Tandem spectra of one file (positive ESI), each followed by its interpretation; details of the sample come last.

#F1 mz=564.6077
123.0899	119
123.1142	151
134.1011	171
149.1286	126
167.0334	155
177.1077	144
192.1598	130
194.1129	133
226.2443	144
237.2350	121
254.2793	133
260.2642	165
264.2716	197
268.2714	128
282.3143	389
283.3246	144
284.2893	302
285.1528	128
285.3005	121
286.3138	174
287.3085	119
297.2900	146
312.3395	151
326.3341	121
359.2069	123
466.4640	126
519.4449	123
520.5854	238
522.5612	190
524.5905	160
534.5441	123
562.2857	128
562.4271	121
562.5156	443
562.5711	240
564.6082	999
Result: Best ion formula, uncertain: C38H78NO+. Some main peaks are unassigned, so the spectrum may be mixed. Observed at 694 s.

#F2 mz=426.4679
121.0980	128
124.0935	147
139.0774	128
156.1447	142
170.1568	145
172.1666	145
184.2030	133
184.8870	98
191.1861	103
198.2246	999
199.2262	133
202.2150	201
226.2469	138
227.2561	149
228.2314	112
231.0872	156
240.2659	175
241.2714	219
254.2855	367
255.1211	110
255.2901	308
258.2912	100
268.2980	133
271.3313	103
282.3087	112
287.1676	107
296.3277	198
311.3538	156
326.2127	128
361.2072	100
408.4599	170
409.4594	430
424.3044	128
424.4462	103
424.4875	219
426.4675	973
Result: Best ion formula, uncertain: C28H60NO+. Some main peaks are unassigned, so the spectrum may be mixed. Observed at 686 s.

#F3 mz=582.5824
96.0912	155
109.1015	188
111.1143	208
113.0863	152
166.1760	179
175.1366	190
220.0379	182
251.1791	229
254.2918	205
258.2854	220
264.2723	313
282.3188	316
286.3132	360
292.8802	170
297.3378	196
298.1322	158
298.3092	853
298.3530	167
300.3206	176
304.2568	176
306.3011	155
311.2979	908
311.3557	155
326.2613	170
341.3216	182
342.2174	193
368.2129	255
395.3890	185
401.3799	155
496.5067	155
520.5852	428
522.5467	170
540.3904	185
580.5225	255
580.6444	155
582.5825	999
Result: Best ion formula, uncertain: C37H76NO3+. A better scan would help confirm this. Some main peaks are unassigned, so the spectrum may be mixed. Observed at 673 s.

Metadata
Source given for the study: Pseudomonas aeruginosa group
MS platform: maXis
Sample: health: cystic fibrosis; setting: pH 5; material: sputum culture in artificial CF medium
Study: WinCF pH Experiments
